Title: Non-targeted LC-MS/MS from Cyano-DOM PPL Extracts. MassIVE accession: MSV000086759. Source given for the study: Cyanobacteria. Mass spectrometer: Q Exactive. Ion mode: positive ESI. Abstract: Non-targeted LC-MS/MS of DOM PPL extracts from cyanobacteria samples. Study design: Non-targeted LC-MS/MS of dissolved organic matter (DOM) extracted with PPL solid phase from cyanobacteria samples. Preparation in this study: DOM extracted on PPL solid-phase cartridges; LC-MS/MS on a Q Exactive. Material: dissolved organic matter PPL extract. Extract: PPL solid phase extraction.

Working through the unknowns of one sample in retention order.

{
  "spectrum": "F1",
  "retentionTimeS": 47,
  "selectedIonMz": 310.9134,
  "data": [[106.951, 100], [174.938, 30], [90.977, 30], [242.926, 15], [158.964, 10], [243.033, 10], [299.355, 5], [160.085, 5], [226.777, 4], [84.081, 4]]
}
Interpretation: Reads as inorganic or metal-containing ion.

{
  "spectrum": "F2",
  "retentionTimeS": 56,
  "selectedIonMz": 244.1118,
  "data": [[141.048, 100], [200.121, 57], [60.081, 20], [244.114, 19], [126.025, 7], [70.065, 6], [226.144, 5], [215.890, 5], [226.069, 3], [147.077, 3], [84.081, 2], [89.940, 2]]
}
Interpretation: Likely S-methyl-ergothioneine, CSc1ncc(CC(C(=O)[O-])[N+](C)(C)C)[nH]1 (C10H17N3O2S, [M+H]+). Class: Carboxylic acids and derivatives.
Fragment ions: 60.081 C3H10N+ protonated trimethylamine; 70.065 C4H8N+; 141.048 C6H9N2S+; 200.121 C9H18N3S+; 244.114 C10H18N3O2S+ (precursor)
Possible structures for C10H17N3O2S [M+H]+ (probability): S-methyl-ergothioneine, CSc1ncc(CC(C(=O)[O-])[N+](C)(C)C)[nH]1, p=0.79; none of these, p=0.21

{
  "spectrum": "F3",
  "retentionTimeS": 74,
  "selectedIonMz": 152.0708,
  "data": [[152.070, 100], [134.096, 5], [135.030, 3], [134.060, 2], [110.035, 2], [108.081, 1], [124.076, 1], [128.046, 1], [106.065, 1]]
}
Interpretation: Ion C8H10NO2+, likely [M+H]+ of C8H9NO2; structure open.

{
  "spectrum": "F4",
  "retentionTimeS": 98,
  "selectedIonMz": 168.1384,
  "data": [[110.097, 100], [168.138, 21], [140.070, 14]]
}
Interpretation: Ion C10H18NO+, likely [M+H]+ of C10H17NO; structure open.
Fragment ions: 110.097 C7H12N+; 168.138 C10H18NO+ (precursor)

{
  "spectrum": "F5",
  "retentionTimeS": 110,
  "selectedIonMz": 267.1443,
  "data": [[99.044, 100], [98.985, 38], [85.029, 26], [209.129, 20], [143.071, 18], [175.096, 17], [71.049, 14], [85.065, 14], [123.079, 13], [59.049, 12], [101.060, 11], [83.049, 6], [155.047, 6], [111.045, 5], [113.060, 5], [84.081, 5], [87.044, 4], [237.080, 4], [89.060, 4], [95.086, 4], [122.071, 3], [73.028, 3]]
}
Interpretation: Ion C11H23O7+, likely [M+H]+ of C11H22O7; structure open.
Fragment ions: 59.049 C3H7O+; 71.049 C4H7O+; 83.049 C5H7O+; 85.029 C4H5O2+; 85.065 C5H9O+; 87.044 C4H7O2+; 89.060 C4H9O2+; 99.044 C5H7O2+; 101.060 C5H9O2+; 111.045 C6H7O2+; 113.060 C6H9O2+; 143.071 C7H11O3+; 175.096 C8H15O4+

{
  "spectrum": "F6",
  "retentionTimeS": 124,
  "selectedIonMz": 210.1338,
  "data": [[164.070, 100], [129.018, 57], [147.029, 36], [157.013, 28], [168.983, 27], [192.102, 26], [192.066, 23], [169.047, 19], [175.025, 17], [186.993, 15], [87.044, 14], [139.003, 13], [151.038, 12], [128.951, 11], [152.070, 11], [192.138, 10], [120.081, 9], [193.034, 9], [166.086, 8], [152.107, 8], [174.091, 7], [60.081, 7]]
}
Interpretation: Best ion formula, uncertain: C8H20NO5+. Another ion of the same compound would help confirm this. Some main peaks are unassigned, so the spectrum may be mixed.

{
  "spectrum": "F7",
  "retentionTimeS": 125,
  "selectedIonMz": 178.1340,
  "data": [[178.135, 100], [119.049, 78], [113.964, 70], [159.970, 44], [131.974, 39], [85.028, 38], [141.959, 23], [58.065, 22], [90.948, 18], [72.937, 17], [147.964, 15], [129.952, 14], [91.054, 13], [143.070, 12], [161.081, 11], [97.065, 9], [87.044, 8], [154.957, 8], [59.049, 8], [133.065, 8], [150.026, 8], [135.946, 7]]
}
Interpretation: Best ion formula, uncertain: C10H16N3+.

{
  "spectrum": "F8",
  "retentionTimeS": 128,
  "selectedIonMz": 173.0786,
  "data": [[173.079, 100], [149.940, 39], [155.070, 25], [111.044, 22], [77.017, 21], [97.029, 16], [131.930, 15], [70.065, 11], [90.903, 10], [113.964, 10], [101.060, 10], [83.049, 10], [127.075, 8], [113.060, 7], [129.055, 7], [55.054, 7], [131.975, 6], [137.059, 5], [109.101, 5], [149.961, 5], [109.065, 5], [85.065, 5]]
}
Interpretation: Low-mass fragments fit 129.055 C6H9O3+, 101.060 C5H9O2+, 97.029 C5H5O2+, 70.065 C4H8N+. Often a marker: 70.065 (proline immonium); isomers are possible.

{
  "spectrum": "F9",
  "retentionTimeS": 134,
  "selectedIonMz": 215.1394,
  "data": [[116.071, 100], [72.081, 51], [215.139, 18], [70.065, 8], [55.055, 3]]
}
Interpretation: Likely Valylproline, CC(C)C(N)C(=O)N1CCCC1C(=O)O or a close isomer (C10H18N2O3, [M+H]+). Class: Carboxylic acids and derivatives.
Fragment ions: 70.065 C4H8N+; 72.081 C4H10N+; 116.071 C5H10NO2+; 215.139 C10H19N2O3+ (precursor)
Possible structures for C10H18N2O3 [M+H]+ (probability): Valylproline, CC(C)C(N)C(=O)N1CCCC1C(=O)O, p=0.77; none of these, p=0.23

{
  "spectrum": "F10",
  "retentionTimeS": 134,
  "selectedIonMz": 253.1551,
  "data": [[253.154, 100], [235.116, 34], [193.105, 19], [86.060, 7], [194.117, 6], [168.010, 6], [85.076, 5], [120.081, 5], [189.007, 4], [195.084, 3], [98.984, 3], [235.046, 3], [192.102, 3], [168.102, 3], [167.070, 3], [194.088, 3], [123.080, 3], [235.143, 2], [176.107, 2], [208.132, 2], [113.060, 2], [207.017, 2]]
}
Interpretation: Best ion formula, uncertain: C13H21N2O3+. Another ion of the same compound would help confirm this.

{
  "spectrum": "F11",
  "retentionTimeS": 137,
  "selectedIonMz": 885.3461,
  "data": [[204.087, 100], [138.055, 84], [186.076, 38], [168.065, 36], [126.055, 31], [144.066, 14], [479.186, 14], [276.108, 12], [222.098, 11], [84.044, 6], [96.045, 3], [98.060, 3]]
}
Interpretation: Low-mass fragments fit 144.066 C6H10NO3+, 126.055 C6H8NO2+, 84.044 C4H6NO+.

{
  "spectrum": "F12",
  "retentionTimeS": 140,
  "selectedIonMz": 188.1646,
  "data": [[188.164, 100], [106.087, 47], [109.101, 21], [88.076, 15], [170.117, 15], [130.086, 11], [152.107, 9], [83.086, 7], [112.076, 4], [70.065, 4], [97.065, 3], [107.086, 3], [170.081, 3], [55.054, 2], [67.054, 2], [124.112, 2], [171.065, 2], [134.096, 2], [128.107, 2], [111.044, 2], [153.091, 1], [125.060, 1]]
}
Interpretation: Ion C10H22NO2+, likely [M+H]+ of C10H21NO2; structure open.
Fragment ions: 55.054 C4H7+; 67.054 C5H7+; 70.065 C4H8N+; 83.086 C6H11+; 88.076 C4H10NO+; 97.065 C6H9O+; 106.087 C4H12NO2+; 107.086 C8H11+; 109.101 C8H13+; 130.086 C6H12NO2+; 188.164 C10H22NO2+ (precursor)
Possible structures for C10H21NO2 [M+H]+ (probability): Cyclohexyldiethanolamine, OCCN(CCO)C1CCCCC1, p=0.15; none of these, p=0.85

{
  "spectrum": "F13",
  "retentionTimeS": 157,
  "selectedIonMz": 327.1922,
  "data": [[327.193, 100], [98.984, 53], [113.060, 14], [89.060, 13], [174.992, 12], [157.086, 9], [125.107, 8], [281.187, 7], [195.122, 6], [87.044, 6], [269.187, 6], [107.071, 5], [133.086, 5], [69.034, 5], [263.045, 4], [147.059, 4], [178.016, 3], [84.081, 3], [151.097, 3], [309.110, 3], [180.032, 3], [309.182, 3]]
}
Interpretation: Best ion formula, uncertain: C16H27N2O5+. The call may need more than this one scan.
Fragment ions: 69.034 C4H5O+; 84.081 C5H10N+; 87.044 C4H7O2+; 89.060 C4H9O2+; 107.071 C4H11O3+; 113.060 C6H9O2+; 125.107 C7H13N2+; 133.086 C6H13O3+; 151.097 C6H15O4+; 157.086 C8H13O3+; 195.122 C8H19O5+; 269.187 C14H25N2O3+; 281.187 C15H25N2O3+; 309.182 C16H25N2O4+; 327.193 C16H27N2O5+ (precursor)

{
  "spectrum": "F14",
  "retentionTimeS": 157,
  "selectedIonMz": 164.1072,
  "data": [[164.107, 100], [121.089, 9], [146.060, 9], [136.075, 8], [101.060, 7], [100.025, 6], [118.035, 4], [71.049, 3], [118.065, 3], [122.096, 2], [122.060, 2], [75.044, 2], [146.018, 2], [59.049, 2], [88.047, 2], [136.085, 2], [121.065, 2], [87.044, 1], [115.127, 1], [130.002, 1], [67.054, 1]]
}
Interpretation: Ion C10H14NO+, likely [M+H]+ of C10H13NO; structure open.

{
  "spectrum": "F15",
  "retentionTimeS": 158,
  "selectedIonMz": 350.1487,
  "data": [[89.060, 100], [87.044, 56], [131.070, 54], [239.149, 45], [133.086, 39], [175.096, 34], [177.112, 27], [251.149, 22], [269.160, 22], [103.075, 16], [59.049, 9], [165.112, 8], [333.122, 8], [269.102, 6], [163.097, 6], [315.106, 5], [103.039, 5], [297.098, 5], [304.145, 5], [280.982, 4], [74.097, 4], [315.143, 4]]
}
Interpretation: Tentative formulas, best first: C13H25N3O6P+ (90% of fragment height). Low-mass fragments fit 133.086 C6H13O3+, 131.070 C6H11O3+, 103.075 C5H11O2+, 103.039 C4H7O3+, 89.060 C4H9O2+, 87.044 C4H7O2+, 59.049 C3H7O+. Often a marker: 133.086 (polyethylene glycol unit), 89.060 (polyethylene glycol unit); isomers are possible.

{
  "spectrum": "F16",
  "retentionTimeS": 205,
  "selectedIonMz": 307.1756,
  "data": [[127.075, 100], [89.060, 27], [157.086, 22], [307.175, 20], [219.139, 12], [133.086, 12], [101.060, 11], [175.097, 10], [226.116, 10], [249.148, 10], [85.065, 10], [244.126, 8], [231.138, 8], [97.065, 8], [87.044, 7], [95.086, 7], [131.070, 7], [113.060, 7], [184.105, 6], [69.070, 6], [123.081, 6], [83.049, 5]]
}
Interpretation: Best ion formula, uncertain: C14H27O7+.
Fragment ions: 69.070 C5H9+; 83.049 C5H7O+; 85.065 C5H9O+; 87.044 C4H7O2+; 89.060 C4H9O2+; 95.086 C7H11+; 97.065 C6H9O+; 101.060 C5H9O2+; 113.060 C6H9O2+; 123.081 C8H11O+; 127.075 C7H11O2+; 131.070 C6H11O3+; 133.086 C6H13O3+; 157.086 C8H13O3+; 175.097 C8H15O4+; 307.175 C14H27O7+ (precursor)
Possible structures for C14H26O7 [M+H]+ (probability): CCC1COC(OC2C(CO)OC(C)(C)C(O)C2O)C1O, p=0.09; CC1(OCC2CC(O)CCO2)OC(CO)CC(O)C1(C)O, p=0.08; none of these, p=0.83

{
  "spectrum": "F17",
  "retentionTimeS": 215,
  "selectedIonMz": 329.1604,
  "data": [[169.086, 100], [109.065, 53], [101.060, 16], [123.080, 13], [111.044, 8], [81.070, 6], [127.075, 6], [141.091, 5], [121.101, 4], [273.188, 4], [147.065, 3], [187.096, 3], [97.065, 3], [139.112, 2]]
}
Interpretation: Tentative formulas, best first: C16H25O7+ (94% of fragment height). The first would be C16H24O7 as [M+H]+. Under C16H25O7+: fragment formulas: 169.086 C9H13O3+, 141.091 C8H13O2+, 127.075 C7H11O2+, 123.080 C8H11O+, 111.044 C6H7O2+, 109.065 C7H9O+, 101.060 C5H9O2+, 81.070 C6H9+.

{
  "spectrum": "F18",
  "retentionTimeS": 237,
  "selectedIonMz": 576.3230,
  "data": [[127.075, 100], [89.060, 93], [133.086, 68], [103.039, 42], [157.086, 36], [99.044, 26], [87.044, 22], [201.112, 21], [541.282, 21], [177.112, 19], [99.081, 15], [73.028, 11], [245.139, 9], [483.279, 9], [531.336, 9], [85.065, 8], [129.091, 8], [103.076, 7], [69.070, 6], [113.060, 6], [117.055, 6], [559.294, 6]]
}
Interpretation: Best ion formula, uncertain: C24H50NO14+. This scan alone may not settle the call.
Fragment ions: 69.070 C5H9+; 73.028 C3H5O2+; 85.065 C5H9O+; 87.044 C4H7O2+; 89.060 C4H9O2+; 99.044 C5H7O2+; 99.081 C6H11O+; 103.039 C4H7O3+; 103.076 C5H11O2+; 113.060 C6H9O2+; 117.055 C5H9O3+; 127.075 C7H11O2+; 129.091 C7H13O2+; 133.086 C6H13O3+; 157.086 C8H13O3+; 177.112 C8H17O4+; 201.112 C10H17O4+; 245.139 C12H21O5+; 483.279 C22H43O11+; 559.294 C24H47O14+

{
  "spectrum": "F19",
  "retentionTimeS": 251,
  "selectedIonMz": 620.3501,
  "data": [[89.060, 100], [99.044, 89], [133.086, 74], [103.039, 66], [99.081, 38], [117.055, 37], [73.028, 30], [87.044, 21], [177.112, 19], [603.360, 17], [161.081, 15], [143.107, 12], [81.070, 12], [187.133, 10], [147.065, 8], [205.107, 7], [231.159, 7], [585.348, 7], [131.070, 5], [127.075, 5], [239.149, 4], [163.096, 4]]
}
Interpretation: Tentative formulas, best first: C26H54NO15+ (93% of fragment height). Low-mass fragments fit 143.107 C8H15O2+, 131.070 C6H11O3+, 127.075 C7H11O2+, 117.055 C5H9O3+, 103.039 C4H7O3+, 99.081 C6H11O+, 99.044 C5H7O2+, 89.060 C4H9O2+, 87.044 C4H7O2+, 81.070 C6H9+, 73.028 C3H5O2+. Often a marker: 89.060 (polyethylene glycol unit); isomers are possible.

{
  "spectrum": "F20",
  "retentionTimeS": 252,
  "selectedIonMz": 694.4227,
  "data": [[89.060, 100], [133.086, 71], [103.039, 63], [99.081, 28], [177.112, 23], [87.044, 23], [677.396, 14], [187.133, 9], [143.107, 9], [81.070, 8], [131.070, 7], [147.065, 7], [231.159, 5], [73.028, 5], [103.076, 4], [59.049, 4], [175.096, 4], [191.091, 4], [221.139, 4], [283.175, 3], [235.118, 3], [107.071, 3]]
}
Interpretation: Ion C30H64NO16+, likely [M+NH4]+ of C30H60O16; structure open.
Fragment ions: 59.049 C3H7O+; 73.028 C3H5O2+; 81.070 C6H9+; 87.044 C4H7O2+; 89.060 C4H9O2+; 99.081 C6H11O+; 103.039 C4H7O3+; 103.076 C5H11O2+; 131.070 C6H11O3+; 133.086 C6H13O3+; 143.107 C8H15O2+; 147.065 C6H11O4+; 177.112 C8H17O4+; 187.133 C10H19O3+; 231.159 C12H23O4+; 677.396 C30H61O16+

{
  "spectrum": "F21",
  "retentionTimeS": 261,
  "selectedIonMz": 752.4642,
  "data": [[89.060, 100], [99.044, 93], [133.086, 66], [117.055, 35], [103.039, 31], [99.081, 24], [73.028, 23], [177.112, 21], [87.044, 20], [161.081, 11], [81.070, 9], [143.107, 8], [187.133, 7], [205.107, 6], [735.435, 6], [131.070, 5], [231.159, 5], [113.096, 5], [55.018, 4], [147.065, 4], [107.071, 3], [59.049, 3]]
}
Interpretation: Ion C33H70NO17+, likely [M+NH4]+ of C33H66O17; structure open.
Fragment ions: 73.028 C3H5O2+; 81.070 C6H9+; 87.044 C4H7O2+; 89.060 C4H9O2+; 99.044 C5H7O2+; 99.081 C6H11O+; 103.039 C4H7O3+; 113.096 C7H13O+; 117.055 C5H9O3+; 131.070 C6H11O3+; 133.086 C6H13O3+; 143.107 C8H15O2+; 161.081 C7H13O4+; 177.112 C8H17O4+; 187.133 C10H19O3+; 205.107 C9H17O5+; 231.159 C12H23O4+; 735.435 C33H67O17+

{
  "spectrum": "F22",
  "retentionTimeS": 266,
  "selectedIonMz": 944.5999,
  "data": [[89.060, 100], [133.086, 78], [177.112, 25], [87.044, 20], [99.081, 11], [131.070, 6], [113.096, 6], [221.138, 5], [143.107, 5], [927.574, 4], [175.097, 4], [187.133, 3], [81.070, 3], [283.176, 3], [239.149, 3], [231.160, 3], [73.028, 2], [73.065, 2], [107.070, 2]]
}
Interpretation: Best ion formula, uncertain: C42H90NO21+.
Fragment ions: 87.044 C4H7O2+; 89.060 C4H9O2+; 99.081 C6H11O+; 113.096 C7H13O+; 131.070 C6H11O3+; 133.086 C6H13O3+; 143.107 C8H15O2+; 177.112 C8H17O4+; 221.138 C10H21O5+
